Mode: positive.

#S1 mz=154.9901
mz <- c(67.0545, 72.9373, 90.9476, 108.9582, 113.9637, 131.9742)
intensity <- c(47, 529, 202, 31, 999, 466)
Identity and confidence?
Likely inorganic or metal-containing ion. Retention 268 s.

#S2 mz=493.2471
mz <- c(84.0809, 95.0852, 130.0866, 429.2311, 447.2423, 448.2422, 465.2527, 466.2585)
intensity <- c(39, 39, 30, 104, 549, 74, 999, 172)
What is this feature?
Neutral losses: CO to 465.2527, CH2O2 to 447.2423, CH2O2 + H2O to 429.2311. Formula candidates: C32H33N2O3+, score 0.57. The first would be C32H32N2O3 as [M+H]+. Under C32H33N2O3+: peaks explained: 465.2527 C31H33N2O2+, 447.2423 C31H31N2O+, 429.2311 C31H29N2+. Retention 277 s.

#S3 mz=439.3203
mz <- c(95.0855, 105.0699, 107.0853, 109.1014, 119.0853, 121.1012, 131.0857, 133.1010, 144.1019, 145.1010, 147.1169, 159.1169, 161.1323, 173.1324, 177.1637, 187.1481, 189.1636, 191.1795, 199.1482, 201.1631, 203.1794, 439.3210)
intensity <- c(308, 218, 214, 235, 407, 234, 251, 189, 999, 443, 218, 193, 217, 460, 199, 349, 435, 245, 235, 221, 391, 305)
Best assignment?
Composition C29H43O3+; not identified further. Retention 284 s.
Peaks:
m/z 95.0855 C7H11+
m/z 105.0699 C8H9+
m/z 107.0853 C8H11+
m/z 109.1014 C8H13+
m/z 119.0853 C9H11+
m/z 121.1012 C9H13+
m/z 131.0857 C10H11+
m/z 133.1010 C10H13+
m/z 145.1010 C11H13+
m/z 147.1169 C11H15+
m/z 159.1169 C12H15+
m/z 161.1323 C12H17+
m/z 173.1324 C13H17+
m/z 177.1637 C13H21+
m/z 187.1481 C14H19+
m/z 189.1636 C14H21+
m/z 191.1795 C14H23+
m/z 199.1482 C15H19+
m/z 201.1631 C15H21+
m/z 203.1794 C15H23+
m/z 439.3210 precursor

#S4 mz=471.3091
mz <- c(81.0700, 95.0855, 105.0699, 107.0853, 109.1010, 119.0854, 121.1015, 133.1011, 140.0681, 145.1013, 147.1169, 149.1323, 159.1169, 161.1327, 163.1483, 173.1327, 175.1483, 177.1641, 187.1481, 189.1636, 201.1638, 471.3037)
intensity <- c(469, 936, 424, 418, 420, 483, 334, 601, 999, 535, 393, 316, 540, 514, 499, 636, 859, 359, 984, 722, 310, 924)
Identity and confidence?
By mass alone: 173.1327 C13H17+, 163.1483 C12H19+, 161.1327 C12H17+, 159.1169 C12H15+, 149.1323 C11H17+, 147.1169 C11H15+, 145.1013 C11H13+, 133.1011 C10H13+, 121.1015 C9H13+, 119.0854 C9H11+, 109.1010 C8H13+, 107.0853 C8H11+, 105.0699 C8H9+, 95.0855 C7H11+, 81.0700 C6H9+. Retention 267 s.

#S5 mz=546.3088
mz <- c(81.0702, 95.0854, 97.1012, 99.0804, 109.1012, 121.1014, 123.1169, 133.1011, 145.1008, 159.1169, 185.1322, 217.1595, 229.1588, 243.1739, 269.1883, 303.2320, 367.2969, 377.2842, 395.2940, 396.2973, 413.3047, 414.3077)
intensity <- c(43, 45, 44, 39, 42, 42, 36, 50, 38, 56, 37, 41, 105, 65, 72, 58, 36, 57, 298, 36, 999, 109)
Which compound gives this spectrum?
Tentative composition C27H48NO8S+. Retention 292 s.

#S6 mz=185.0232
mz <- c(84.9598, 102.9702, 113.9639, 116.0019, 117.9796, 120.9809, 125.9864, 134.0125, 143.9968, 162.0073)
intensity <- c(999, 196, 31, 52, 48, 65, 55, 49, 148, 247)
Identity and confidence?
Likely calcium adduct ion: CaC5H9N2O3+. Retention 268 s.

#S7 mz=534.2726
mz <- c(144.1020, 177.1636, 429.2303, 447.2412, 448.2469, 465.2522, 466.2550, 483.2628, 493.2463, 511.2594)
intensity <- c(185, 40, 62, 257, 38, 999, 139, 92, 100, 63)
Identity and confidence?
Formula candidates: C25H44NO9S+, score 0.62. The first would be C25H43NO9S as [M+H]+. Under C25H44NO9S+: peaks explained: 493.2463 C23H41O9S+, 465.2522 C22H41O8S+, 447.2412 C22H39O7S+, 429.2303 C22H37O6S+, 177.1636 C13H21+, 144.1020 C7H14NO2+. Retention 285 s.

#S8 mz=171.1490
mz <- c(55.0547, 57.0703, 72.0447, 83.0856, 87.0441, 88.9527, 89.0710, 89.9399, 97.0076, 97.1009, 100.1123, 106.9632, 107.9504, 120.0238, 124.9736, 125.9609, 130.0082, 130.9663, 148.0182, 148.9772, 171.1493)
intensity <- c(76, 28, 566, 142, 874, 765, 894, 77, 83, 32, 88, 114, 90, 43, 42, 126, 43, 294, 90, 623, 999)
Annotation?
Likely formula C9H18N2O ([M+H]+, ion C9H19N2O+). Some main peaks are unassigned, so the spectrum may be mixed. Retention 275 s.

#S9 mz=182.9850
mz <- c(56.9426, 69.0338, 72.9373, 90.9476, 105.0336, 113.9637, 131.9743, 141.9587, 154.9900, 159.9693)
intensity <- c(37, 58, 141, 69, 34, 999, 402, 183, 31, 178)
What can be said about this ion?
Likely inorganic or metal-containing ion. Retention 290 s.

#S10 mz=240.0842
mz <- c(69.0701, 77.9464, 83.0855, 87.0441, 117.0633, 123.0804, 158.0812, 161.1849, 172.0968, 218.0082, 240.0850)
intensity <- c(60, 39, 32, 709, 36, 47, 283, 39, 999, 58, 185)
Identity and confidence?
Tentative composition C9H15NNaO5+. This ion alone may not settle the call. Retention 288 s.
Peaks:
m/z 69.0701 C5H9+ loss of C4H6NNaO5
m/z 87.0441 C4H7O2+ loss of C5H8NNaO3
m/z 123.0804 C8H11O+ loss of CH4NNaO4
m/z 158.0812 C7H12NO3+ loss of C2H3NaO2
m/z 172.0968 C8H14NO3+ loss of CHNaO2
m/z 240.0850 precursor

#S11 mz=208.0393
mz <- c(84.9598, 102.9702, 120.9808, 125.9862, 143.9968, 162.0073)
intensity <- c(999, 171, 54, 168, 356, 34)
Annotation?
Likely calcium adduct ion: CaC7H10N3O2+. Retention 280 s.

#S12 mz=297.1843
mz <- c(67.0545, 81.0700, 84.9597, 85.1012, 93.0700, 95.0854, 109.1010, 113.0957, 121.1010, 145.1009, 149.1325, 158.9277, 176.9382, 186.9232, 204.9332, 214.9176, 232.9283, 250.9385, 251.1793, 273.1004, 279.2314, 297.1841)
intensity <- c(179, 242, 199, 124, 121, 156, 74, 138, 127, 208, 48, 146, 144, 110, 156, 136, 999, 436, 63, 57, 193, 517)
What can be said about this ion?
Composition C20H25O2+; not identified further. This scan alone may not settle the call. Some main peaks are unassigned, so the spectrum may be mixed. Retention 275 s.

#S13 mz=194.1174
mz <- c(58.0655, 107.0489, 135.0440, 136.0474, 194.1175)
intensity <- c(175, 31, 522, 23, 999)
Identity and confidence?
[M]+ of C11H16NO2; best candidate, uncertain: (4-carboxyphenyl)methyl-trimethylazanium, C[N+](C)(C)Cc1ccc(C(=O)O)cc1. Retention 281 s.
Candidates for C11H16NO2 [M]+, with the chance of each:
0.58 (4-carboxyphenyl)methyl-trimethylazanium, C[N+](C)(C)Cc1ccc(C(=O)O)cc1
0.06 (3-carboxyphenyl)methyl-trimethylazanium, C[N+](C)(C)Cc1cccc(C(=O)O)c1
0.36 none of these
Peaks:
m/z 58.0655 C3H8N+ loss of C8H8O2
m/z 107.0489 C7H7O+ loss of C4H9NO
m/z 135.0440 C8H7O2+ loss of C3H9N
m/z 194.1175 precursor

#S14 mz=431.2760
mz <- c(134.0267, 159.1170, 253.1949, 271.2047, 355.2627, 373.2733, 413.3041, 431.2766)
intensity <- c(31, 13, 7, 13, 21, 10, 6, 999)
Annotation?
Composition C24H40NaO5+; not identified further. Likely class: Steroids and steroid derivatives. Retention 283 s.
Peaks:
m/z 159.1170 C12H15+
m/z 271.2047 C19H27O+ loss of C5H13NaO4
m/z 355.2627 C24H35O2+ loss of H5NaO3
m/z 373.2733 C24H37O3+ loss of H3NaO2
m/z 431.2766 precursor

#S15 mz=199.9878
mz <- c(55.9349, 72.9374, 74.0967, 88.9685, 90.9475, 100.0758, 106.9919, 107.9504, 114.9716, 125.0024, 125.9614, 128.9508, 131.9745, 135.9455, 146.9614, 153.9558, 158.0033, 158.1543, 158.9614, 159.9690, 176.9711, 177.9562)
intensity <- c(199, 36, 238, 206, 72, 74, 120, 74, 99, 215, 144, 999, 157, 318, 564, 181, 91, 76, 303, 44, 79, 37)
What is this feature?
Likely inorganic or metal-containing ion. Retention 272 s.

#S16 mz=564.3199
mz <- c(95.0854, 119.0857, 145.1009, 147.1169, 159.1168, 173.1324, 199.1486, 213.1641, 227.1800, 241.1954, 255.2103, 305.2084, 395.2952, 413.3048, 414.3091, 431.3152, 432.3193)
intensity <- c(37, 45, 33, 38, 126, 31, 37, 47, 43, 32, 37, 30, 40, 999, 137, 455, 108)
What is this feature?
Likely formula C27H46O9S ([M+NH4]+, ion C27H50NO9S+). Retention 268 s.

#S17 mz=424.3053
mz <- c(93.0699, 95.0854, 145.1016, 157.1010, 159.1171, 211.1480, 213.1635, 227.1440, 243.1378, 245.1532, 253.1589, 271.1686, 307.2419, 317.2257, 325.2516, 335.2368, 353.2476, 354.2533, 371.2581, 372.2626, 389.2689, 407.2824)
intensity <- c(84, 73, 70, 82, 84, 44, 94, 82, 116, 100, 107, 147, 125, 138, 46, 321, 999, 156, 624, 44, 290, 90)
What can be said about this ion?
Likely CC(CCC(=O)O)C1CCC2C3C(=O)C(O)C4CC(O)CCC4(C)C3CCC12C or a close isomer (C24H38O5, [M+NH4]+). Likely class: Steroids and steroid derivatives. Retention 279 s.
Candidates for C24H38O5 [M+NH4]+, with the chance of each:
0.14 CC(CCC(=O)O)C1CCC2C3C(=O)C(O)C4CC(O)CCC4(C)C3CCC12C
0.86 none of these
Peaks:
m/z 93.0699 C7H9+
m/z 95.0854 C7H11+
m/z 145.1016 C11H13+
m/z 157.1010 C12H13+
m/z 159.1171 C12H15+
m/z 211.1480 C16H19+
m/z 213.1635 C16H21+
m/z 227.1440 C16H19O+ loss of C8H23NO4
m/z 307.2419 C23H31+ loss of CH11NO5
m/z 325.2516 C23H33O+ loss of CH9NO4
m/z 335.2368 C24H31O+ loss of H11NO4
m/z 353.2476 C24H33O2+ loss of H9NO3
m/z 371.2581 C24H35O3+ loss of 2 H2O + NH3
m/z 389.2689 C24H37O4+ loss of H2O + NH3

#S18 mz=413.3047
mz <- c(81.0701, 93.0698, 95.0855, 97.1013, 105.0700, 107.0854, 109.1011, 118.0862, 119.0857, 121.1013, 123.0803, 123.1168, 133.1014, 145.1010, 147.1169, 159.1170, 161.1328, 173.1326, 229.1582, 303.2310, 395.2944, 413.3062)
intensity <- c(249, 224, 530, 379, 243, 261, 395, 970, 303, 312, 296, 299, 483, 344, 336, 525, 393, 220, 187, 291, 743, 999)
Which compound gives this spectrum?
Composition C27H41O3+; not identified further. Likely class: Steroids and steroid derivatives. Retention 291 s.
Candidates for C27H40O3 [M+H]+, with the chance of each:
0.10 Calcipotriol, C=C1C(=CC=C2CCCC3(C)C2CCC3C(C)C=CC(O)C2CC2)CC(O)CC1O
0.90 none of these
Peaks:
m/z 81.0701 C6H9+
m/z 93.0698 C7H9+
m/z 95.0855 C7H11+
m/z 97.1013 C7H13+
m/z 105.0700 C8H9+
m/z 107.0854 C8H11+
m/z 109.1011 C8H13+
m/z 119.0857 C9H11+
m/z 121.1013 C9H13+
m/z 123.0803 C8H11O+
m/z 123.1168 C9H15+
m/z 133.1014 C10H13+
m/z 145.1010 C11H13+
m/z 147.1169 C11H15+
m/z 159.1170 C12H15+
m/z 161.1328 C12H17+
m/z 173.1326 C13H17+
m/z 229.1582 C16H21O+ loss of C11H20O2
m/z 303.2310 C20H31O2+ loss of C7H10O
m/z 395.2944 C27H39O2+ loss of H2O
m/z 413.3062 precursor

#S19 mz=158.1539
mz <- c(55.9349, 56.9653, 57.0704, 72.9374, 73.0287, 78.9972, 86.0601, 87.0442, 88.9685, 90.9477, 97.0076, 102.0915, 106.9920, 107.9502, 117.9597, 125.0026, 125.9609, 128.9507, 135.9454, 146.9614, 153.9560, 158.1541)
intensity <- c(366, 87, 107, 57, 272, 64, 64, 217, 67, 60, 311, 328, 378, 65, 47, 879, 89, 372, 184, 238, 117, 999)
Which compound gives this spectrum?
Tentative composition C9H20NO+. Some main peaks are unassigned, so the spectrum may be mixed. Retention 271 s.

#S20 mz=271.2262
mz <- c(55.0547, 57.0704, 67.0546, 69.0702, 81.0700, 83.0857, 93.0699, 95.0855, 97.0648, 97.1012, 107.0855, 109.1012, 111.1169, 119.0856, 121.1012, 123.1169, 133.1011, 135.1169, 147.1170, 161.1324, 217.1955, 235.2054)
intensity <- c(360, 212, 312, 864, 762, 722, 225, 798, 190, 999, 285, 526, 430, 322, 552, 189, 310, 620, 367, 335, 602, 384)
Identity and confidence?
Composition C16H31O3+; not identified further. Likely class: Fatty Acyls. Retention 276 s.
Peaks:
m/z 55.0547 C4H7+
m/z 57.0704 C4H9+
m/z 67.0546 C5H7+
m/z 69.0702 C5H9+
m/z 81.0700 C6H9+ loss of C10H22O3
m/z 83.0857 C6H11+ loss of C10H20O3
m/z 93.0699 C7H9+ loss of C9H22O3
m/z 95.0855 C7H11+ loss of C9H20O3
m/z 97.0648 C6H9O+ loss of C10H22O2
m/z 97.1012 C7H13+ loss of C9H18O3
m/z 107.0855 C8H11+ loss of C8H20O3
m/z 109.1012 C8H13+ loss of C8H18O3
m/z 111.1169 C8H15+ loss of C8H16O3
m/z 119.0856 C9H11+ loss of C7H20O3
m/z 121.1012 C9H13+ loss of C7H18O3
m/z 123.1169 C9H15+ loss of C7H16O3
m/z 133.1011 C10H13+ loss of C6H18O3
m/z 135.1169 C10H15+ loss of C6H16O3
m/z 147.1170 C11H15+ loss of C5H16O3
m/z 217.1955 C16H25+ loss of 3 H2O
m/z 235.2054 C16H27O+ loss of 2 H2O

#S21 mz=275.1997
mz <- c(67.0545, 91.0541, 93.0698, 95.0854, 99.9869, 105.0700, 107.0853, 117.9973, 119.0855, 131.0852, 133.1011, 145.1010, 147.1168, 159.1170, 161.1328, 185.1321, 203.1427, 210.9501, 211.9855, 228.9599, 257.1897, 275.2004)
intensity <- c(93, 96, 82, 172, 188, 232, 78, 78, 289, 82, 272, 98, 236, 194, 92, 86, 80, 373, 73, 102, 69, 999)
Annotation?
Composition C18H27O2+; not identified further. Retention 270 s.
Peaks:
m/z 67.0545 C5H7+
m/z 91.0541 C7H7+ loss of C11H20O2
m/z 93.0698 C7H9+ loss of C11H18O2
m/z 95.0854 C7H11+ loss of C11H16O2
m/z 105.0700 C8H9+ loss of C10H18O2
m/z 107.0853 C8H11+ loss of C10H16O2
m/z 119.0855 C9H11+ loss of C9H16O2
m/z 131.0852 C10H11+ loss of C8H16O2
m/z 133.1011 C10H13+ loss of C8H14O2
m/z 145.1010 C11H13+ loss of C7H14O2
m/z 147.1168 C11H15+ loss of C7H12O2
m/z 159.1170 C12H15+ loss of C6H12O2
m/z 161.1328 C12H17+ loss of C6H10O2
m/z 185.1321 C14H17+ loss of C4H10O2
m/z 203.1427 C14H19O+ loss of C4H8O
m/z 257.1897 C18H25O+ loss of H2O
m/z 275.2004 precursor

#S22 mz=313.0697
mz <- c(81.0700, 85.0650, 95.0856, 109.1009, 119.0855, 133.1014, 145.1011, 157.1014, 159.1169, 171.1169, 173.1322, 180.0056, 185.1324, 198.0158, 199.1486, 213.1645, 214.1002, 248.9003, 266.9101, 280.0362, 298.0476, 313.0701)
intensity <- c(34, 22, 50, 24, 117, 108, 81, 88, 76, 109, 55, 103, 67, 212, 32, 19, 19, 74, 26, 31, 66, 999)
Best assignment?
By mass alone: 157.1014 C12H13+, 145.1011 C11H13+, 119.0855 C9H11+, 109.1009 C8H13+, 95.0856 C7H11+, 85.0650 C5H9O+, 81.0700 C6H9+. Retention 272 s.

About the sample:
Source: Mus musculus
Instrument: Q Exactive
Preparation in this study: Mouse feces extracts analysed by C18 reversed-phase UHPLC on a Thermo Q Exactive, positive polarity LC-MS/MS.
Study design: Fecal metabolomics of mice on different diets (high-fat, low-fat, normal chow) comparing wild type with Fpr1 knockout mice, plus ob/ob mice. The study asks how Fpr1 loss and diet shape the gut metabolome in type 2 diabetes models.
Material: feces
Medium: normal chow diet
Genotype: wild type
Study: SEED - Fpr1
Tags: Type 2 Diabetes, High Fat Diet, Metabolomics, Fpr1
